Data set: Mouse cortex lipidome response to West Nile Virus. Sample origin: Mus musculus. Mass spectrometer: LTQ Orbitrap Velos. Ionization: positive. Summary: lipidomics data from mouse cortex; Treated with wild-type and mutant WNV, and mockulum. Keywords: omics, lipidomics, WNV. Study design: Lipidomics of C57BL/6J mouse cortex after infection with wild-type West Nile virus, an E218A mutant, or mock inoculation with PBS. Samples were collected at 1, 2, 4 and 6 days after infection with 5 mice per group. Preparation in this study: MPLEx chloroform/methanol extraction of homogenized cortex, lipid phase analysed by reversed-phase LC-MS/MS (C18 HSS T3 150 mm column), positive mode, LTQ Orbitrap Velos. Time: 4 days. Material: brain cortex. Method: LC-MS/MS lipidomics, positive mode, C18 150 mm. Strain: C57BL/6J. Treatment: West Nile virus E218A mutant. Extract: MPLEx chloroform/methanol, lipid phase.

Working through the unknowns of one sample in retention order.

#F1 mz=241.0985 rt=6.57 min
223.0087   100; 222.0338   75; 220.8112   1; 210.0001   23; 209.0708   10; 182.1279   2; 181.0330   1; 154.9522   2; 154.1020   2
Probably not a sample metabolite as such: iron adduct ion, FeC10H21N2O+. A better scan would help confirm this. Estimated probability 0.88.

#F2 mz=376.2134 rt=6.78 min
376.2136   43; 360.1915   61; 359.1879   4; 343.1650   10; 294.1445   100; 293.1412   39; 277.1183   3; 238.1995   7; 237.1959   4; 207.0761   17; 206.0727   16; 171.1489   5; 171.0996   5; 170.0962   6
Tentative composition C21H31ClN3O+. A better scan would help confirm this. Much of the strong signal is not assigned to this ion.

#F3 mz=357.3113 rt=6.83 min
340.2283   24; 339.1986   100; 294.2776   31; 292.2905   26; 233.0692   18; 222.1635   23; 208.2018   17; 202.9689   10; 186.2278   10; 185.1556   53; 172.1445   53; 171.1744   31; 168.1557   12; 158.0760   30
Tentative composition C20H41N2O3+. A better scan would help confirm this. Much of the strong signal is not assigned to this ion.

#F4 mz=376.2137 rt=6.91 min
376.2145   100 <C21H31ClN3O+ precursor>; 359.1879   32 <C21H28ClN2O+>; 342.1614   6; 293.1411   68 <C16H22ClN2O+>; 276.1149   2; 237.1959   5 <C14H25N2O+>; 206.0728   14 <C12H13ClN+>; 171.1490   4 <C9H19N2O+>; 170.0961   5 <C12H12N+>; 154.1225   2; 140.0259   1
Likely formula C21H30ClN3O ([M+H]+, ion C21H31ClN3O+). Estimated probability 0.78.

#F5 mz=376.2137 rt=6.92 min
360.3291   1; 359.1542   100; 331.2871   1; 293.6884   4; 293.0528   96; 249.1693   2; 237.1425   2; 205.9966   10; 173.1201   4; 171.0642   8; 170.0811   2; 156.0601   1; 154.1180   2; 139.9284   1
Tentative composition C21H31ClN3O+. A better scan would help confirm this. Much of the strong signal is not assigned to this ion.

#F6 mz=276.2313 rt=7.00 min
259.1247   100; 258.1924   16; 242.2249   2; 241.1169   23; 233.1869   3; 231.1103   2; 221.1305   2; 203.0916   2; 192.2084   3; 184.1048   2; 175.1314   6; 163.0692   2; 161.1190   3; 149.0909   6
The ion is C18H30NO+. A better scan would help confirm this. Much of the strong signal is not assigned to this ion.

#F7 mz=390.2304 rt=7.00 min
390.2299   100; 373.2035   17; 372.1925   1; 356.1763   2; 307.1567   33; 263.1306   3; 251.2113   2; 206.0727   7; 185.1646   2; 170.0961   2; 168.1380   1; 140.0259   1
By mass alone: 170.0961 C12H12N+. Candidate ion formulas, none certain: C22H33ClN3O+, score 0.28. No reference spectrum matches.

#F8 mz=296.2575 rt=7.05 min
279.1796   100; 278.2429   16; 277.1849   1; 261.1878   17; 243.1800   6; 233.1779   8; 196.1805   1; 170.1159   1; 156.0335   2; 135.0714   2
The ion is C18H34NO2+. A better scan would help confirm this. Much of the strong signal is not assigned to this ion.

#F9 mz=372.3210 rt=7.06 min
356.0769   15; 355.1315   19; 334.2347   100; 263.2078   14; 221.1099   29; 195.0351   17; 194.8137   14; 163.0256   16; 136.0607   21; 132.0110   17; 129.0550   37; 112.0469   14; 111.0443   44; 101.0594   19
By mass alone: 129.0550 C6H9O3+, 111.0443 C6H7O2+, 101.0594 C5H9O2+. No confident formula. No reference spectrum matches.

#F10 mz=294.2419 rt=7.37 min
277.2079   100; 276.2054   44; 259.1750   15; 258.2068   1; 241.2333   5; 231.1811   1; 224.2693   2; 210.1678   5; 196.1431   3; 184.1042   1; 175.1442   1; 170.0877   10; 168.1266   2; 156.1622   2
The ion is C18H32NO2+. A better scan would help confirm this. Much of the strong signal is not assigned to this ion.

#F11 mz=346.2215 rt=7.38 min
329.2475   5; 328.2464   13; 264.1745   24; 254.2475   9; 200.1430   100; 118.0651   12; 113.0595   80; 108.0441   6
Candidate ion formulas, none certain: C17H32NO6+, score 0.68. If C17H32NO6+: main product ions: 200.1430 C14H18N+, 118.0651 C8H8N+, 113.0595 C6H9O2+, 108.0441 C6H6NO+. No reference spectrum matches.

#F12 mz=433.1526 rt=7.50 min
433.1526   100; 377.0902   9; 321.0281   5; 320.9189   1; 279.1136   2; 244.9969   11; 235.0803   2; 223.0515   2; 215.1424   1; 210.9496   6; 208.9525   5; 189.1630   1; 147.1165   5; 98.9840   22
Mass differences fit C4H8 to 377.0902. By mass alone: 147.1165 C11H15+. No confident formula. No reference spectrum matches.

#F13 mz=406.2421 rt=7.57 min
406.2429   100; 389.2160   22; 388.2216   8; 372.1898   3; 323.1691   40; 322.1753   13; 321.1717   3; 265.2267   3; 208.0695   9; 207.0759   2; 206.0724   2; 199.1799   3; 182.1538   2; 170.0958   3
Mass differences fit NH3 to 389.2160. By mass alone: 170.0958 C12H12N+. No confident formula. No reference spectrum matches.

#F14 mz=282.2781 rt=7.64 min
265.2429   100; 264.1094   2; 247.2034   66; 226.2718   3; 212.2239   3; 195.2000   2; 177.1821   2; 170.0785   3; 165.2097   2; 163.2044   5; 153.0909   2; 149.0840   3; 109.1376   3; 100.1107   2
Tentative composition C18H36NO+. A better scan would help confirm this. Much of the strong signal is not assigned to this ion.

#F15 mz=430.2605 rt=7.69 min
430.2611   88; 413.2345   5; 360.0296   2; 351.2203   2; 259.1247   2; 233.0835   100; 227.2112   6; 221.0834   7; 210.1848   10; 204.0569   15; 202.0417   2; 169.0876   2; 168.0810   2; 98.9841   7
Candidate ion formulas, none certain: C25H37ClN3O+, score 0.46. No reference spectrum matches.

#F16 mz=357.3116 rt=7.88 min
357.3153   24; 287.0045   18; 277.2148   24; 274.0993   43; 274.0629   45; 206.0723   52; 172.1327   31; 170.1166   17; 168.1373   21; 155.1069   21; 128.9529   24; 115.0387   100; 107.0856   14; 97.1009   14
By mass alone: 155.1069 C9H15O2+, 115.0387 C5H7O3+, 107.0856 C8H11+, 97.1009 C7H13+. No confident formula. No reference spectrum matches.

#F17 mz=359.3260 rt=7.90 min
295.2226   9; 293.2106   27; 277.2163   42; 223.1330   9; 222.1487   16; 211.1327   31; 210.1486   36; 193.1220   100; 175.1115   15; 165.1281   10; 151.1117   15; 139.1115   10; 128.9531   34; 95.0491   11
By mass alone: 151.1117 C10H15O+, 139.1115 C9H15O+, 95.0491 C6H7O+. No confident formula. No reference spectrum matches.

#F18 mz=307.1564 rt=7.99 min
307.1561   100 <C17H24ClN2O+ precursor>; 290.2107   86; 289.2310   10; 289.1456   35 <C17H22ClN2+>; 277.1459   39 <C16H22ClN2+>; 272.2003   15; 262.2176   7; 260.1193   34 <C16H19ClN+>; 233.0833   15 <C13H14ClN2+>; 221.0720   24 <C13H14ClO+>; 220.0880   8 <C13H15ClN+>; 209.1639   5 <C12H21N2O+>; 206.0728   10 <C12H13ClN+>; 150.1268   7 <C10H16N+>
Tentative composition C17H24ClN2O+. Estimated probability 0.60.

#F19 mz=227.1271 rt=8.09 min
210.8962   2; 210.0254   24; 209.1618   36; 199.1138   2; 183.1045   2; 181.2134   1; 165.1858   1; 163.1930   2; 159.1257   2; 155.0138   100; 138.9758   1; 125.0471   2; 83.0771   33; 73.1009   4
Tentative composition C12H19O4+. A better scan would help confirm this. Much of the strong signal is not assigned to this ion.

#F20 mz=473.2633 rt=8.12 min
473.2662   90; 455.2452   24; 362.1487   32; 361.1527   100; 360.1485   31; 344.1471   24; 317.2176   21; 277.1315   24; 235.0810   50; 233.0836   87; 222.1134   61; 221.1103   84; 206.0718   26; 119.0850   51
By mass alone: 119.0850 C9H11+. No confident formula. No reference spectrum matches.

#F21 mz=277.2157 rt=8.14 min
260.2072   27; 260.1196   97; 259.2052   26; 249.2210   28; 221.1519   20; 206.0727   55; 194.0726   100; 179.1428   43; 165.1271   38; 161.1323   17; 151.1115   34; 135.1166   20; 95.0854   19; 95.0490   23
Mass differences fit H2O to 259.2052, CO to 249.2210. By mass alone: 165.1271 C11H17O+, 161.1323 C12H17+, 151.1115 C10H15O+, 135.1166 C10H15+, 95.0854 C7H11+, 95.0490 C6H7O+. No confident formula. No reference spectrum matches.

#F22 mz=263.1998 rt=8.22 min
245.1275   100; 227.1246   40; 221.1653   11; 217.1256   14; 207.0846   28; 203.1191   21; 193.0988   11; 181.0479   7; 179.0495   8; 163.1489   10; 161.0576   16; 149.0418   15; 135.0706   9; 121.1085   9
The ion is C17H27O2+. A better scan would help confirm this. Much of the strong signal is not assigned to this ion.

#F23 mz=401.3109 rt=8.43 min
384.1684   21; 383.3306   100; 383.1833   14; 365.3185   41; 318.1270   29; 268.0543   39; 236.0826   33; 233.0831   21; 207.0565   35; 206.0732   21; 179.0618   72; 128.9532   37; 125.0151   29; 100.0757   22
By mass alone: 100.0757 C5H10NO+. No confident formula. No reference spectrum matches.

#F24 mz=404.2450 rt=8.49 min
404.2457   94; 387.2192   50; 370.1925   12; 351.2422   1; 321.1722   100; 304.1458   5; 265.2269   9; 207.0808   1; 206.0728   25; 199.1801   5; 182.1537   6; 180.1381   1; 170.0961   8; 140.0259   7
Mass differences fit NH3 to 387.2192. Candidate ion formulas, none certain: C23H35ClN3O+, score 0.68. If right, neutral C23H34ClN3O, [M+H]+. If C23H35ClN3O+: main product ions: 387.2192 C23H32ClN2O+, 321.1722 C18H26ClN2O+, 304.1458 C18H23ClNO+, 265.2269 C16H29N2O+, 206.0728 C12H13ClN+, 199.1801 C11H23N2O+, 182.1537 C11H20NO+, 170.0961 C12H12N+, 140.0259 C7H7ClN+. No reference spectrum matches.

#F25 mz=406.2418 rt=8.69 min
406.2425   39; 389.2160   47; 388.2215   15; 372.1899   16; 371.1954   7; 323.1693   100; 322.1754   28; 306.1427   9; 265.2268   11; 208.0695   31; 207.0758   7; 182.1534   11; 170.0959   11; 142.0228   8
Mass differences fit NH3 to 389.2160. By mass alone: 170.0959 C12H12N+. No confident formula. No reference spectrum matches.

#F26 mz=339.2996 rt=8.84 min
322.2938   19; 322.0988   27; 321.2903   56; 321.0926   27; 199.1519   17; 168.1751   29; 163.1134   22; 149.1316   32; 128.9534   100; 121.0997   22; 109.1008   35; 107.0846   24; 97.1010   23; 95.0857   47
Tentative composition C20H39N2O2+.

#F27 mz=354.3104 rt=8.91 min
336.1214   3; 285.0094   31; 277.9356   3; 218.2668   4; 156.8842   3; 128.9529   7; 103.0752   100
Reads as siloxane background ion. A better scan would help confirm this. Estimated probability 0.93.

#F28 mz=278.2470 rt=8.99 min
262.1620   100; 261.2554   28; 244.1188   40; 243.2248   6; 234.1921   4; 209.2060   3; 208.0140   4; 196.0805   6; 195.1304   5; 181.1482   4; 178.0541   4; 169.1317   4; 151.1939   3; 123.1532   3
The ion is C18H32NO+. A better scan would help confirm this. Much of the strong signal is not assigned to this ion.

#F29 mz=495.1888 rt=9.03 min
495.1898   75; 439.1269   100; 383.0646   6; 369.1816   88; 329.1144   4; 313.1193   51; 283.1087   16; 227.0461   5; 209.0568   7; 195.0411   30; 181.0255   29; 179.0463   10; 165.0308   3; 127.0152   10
Mass differences fit C4H8 to 439.1269. Candidate ion formulas, none certain: C21H37O9P2+, score 0.78. If right, neutral C21H36O9P2, [M+H]+. If C21H37O9P2+: fragments: 439.1269 C17H29O9P2+, 383.0646 C13H21O9P2+, 369.1816 C19H30O5P+, 329.1144 C15H22O6P+, 313.1193 C15H22O5P+, 283.1087 C14H20O4P+, 227.0461 C10H12O4P+, 209.0568 C7H14O5P+, 195.0411 C6H12O5P+, 181.0255 C5H10O5P+, 179.0463 C6H12O4P+, 127.0152 C2H8O4P+. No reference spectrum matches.
